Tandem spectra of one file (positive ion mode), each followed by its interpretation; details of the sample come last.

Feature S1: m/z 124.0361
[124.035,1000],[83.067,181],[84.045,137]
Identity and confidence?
Ion formula probably C4H7NNaO2+. A better scan would help confirm this. RT = 8.0 min

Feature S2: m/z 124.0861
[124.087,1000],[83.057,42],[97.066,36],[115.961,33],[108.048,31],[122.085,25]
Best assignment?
Ion formula probably C6H10N3+. A better scan would help confirm this. RT = 8.1 min

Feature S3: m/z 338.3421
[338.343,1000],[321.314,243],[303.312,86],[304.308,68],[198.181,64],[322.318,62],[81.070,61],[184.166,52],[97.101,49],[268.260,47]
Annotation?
Probably FA 22:1 amide, C22H43NO, as [M+H]+. RT = 7.8 min

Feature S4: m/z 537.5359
[282.279,1000] (C18H36NO+),[299.310,391],[537.533,209] (precursor),[281.296,156] (C18H37N2+),[283.282,106],[300.327,42] (C19H42NO+),[81.069,28],[519.527,28],[184.076,25],[275.051,24]
What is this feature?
[M+H]+ of C34H68N2O2; a weak lead is N-[2-(hexadecanoylamino)ethyl]hexadecanamide, CCCCCCCCCCCCCCCC(=O)NCCNC(=O)CCCCCCCCCCCCCCC or something close to it. RT = 7.5 min.
Candidates for C34H68N2O2 [M+H]+, with the chance of each: N-[2-(hexadecanoylamino)ethyl]hexadecanamide, CCCCCCCCCCCCCCCC(=O)NCCNC(=O)CCCCCCCCCCCCCCC: 66%; something else: 34%

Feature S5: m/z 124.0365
[124.036,1000] (precursor),[84.044,403] (C4H6NO+ loss of HNaO),[82.066,377]
Best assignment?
Ion formula probably C4H7NNaO2+. A better scan would help confirm this. RT = 7.9 min

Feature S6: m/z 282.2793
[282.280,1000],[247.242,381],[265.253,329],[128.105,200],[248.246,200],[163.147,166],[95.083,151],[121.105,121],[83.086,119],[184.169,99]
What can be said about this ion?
Ion formula C18H36NO+; adduct and structure open. RT = 6.4 min

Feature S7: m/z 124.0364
[124.036,1000] (precursor),[84.044,378] (C4H6NO+ loss of HNaO),[81.073,185]
Identity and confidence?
C4H7NNaO2+; most likely C4H7NO2 as [M+Na]+. No structure assigned. A better scan would help confirm this. RT = 8.0 min

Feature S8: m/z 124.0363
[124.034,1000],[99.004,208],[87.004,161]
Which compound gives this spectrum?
Ion formula probably C4H7NNaO2+. A better scan would help confirm this. RT = 8.0 min

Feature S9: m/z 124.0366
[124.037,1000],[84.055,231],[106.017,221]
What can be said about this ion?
Ion formula probably C4H7NNaO2+. A better scan would help confirm this. RT = 8.0 min

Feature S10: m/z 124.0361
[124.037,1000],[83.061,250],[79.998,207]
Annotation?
Ion formula probably C4H7NNaO2+. A better scan would help confirm this. RT = 7.8 min

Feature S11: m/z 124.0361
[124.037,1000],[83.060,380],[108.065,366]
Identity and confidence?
Ion formula probably C4H7NNaO2+. A better scan would help confirm this. RT = 7.9 min

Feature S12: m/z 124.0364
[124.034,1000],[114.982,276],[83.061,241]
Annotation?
Ion formula probably C4H7NNaO2+. A better scan would help confirm this. RT = 7.7 min

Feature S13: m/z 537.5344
[282.279,1000] (C18H36NO+),[299.304,356] (C18H39N2O+),[537.532,297] (precursor),[283.282,266],[281.300,72],[350.198,42],[263.196,37],[251.054,35],[310.311,34],[453.425,34]
What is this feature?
[M+H]+ of C34H68N2O2; a weak lead is N-[2-(hexadecanoylamino)ethyl]hexadecanamide, CCCCCCCCCCCCCCCC(=O)NCCNC(=O)CCCCCCCCCCCCCCC or something close to it. A better scan would help confirm this. RT = 7.5 min.
Candidates for C34H68N2O2 [M+H]+, with the chance of each: N-[2-(hexadecanoylamino)ethyl]hexadecanamide, CCCCCCCCCCCCCCCC(=O)NCCNC(=O)CCCCCCCCCCCCCCC: 63%; something else: 37%

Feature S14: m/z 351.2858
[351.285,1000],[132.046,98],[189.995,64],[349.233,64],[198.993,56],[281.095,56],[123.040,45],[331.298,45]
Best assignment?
Ion formula probably C20H40NaO3+. This ion alone may not settle the call. RT = 6.9 min

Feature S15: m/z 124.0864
[124.087,1000] (precursor),[107.061,62] (C6H7N2+ loss of NH3),[83.049,50]
Best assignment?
C6H10N3+; most likely C6H9N3 as [M+H]+. No structure assigned. A better scan would help confirm this. RT = 8.4 min.
Candidates for C6H9N3 [M+H]+, with the chance of each: 2-amino-4,6-dimethylpyrimidine, Cc1cc(C)nc(N)n1: 32%; 2,5-dimethylpyrimidin-4-amine, Cc1ncc(C)c(N)n1: 4%; benzene-1,3,5-triamine, Nc1cc(N)cc(N)c1: 3%; something else: 61%

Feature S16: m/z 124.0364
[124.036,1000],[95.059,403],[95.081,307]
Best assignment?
Ion formula probably C4H7NNaO2+. A better scan would help confirm this. RT = 8.0 min

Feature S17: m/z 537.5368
[282.278,1000] (C18H36NO+),[299.306,613] (C18H39N2O+),[537.535,580] (precursor),[281.296,369] (C18H37N2+),[283.283,191],[300.309,73],[299.271,35],[161.096,30],[284.293,30],[301.088,24]
What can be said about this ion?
[M+H]+ of C34H68N2O2; a weak lead is N-[2-(hexadecanoylamino)ethyl]hexadecanamide, CCCCCCCCCCCCCCCC(=O)NCCNC(=O)CCCCCCCCCCCCCCC or something close to it. Likely class: Fatty Acyls. RT = 7.5 min.
Candidates for C34H68N2O2 [M+H]+, with the chance of each: N-[2-(hexadecanoylamino)ethyl]hexadecanamide, CCCCCCCCCCCCCCCC(=O)NCCNC(=O)CCCCCCCCCCCCCCC: 66%; something else: 34%

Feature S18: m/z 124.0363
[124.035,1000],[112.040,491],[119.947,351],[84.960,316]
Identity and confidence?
Ion formula probably C4H7NNaO2+. A better scan would help confirm this. RT = 7.0 min

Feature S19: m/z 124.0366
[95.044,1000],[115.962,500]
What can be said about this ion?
Ion formula probably C4H7NNaO2+. A better scan would help confirm this. RT = 8.0 min

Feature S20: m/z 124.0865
[124.086,1000] (precursor),[83.060,38] (C4H7N2+ loss of C2H3N),[89.006,37]
Annotation?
Ion formula C6H10N3+; adduct and structure open. A better scan would help confirm this. RT = 8.4 min

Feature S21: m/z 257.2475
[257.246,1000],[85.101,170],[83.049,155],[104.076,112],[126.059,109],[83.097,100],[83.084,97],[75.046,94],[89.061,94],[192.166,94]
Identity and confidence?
Ion formula C16H33O2+; adduct and structure open. RT = 6.8 min

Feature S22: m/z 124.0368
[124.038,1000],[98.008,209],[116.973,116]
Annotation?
Ion formula probably C4H7NNaO2+. A better scan would help confirm this. RT = 7.4 min

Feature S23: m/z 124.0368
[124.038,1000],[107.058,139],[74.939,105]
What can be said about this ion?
Ion formula probably C4H7NNaO2+. A better scan would help confirm this. RT = 7.6 min

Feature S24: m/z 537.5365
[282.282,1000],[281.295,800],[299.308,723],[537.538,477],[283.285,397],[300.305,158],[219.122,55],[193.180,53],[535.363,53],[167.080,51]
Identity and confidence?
Ion formula C34H69N2O2+; adduct and structure open. A better scan would help confirm this. RT = 7.5 min

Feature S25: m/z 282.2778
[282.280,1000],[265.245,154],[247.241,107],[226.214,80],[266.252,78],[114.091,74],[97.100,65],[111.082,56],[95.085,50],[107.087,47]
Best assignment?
Ion formula C18H36NO+; adduct and structure open. A better scan would help confirm this. RT = 6.4 min

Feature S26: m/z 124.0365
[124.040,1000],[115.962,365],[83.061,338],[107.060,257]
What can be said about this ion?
Ion formula probably C4H7NNaO2+. A better scan would help confirm this. RT = 7.6 min

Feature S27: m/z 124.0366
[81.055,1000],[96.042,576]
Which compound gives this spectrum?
Ion formula probably C4H7NNaO2+. A better scan would help confirm this. RT = 8.0 min

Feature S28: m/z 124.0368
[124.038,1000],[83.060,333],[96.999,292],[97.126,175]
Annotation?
Ion formula probably C4H7NNaO2+. A better scan would help confirm this. RT = 7.3 min

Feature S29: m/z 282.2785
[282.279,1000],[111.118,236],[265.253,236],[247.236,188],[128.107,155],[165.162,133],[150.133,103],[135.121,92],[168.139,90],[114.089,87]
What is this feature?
Probably FA 18:1 amide, C18H35NO, as [M+H]+. RT = 6.4 min

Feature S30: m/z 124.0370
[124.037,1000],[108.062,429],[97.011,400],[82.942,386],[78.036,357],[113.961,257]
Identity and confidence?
Ion formula probably C4H7NNaO2+. A better scan would help confirm this. RT = 6.8 min
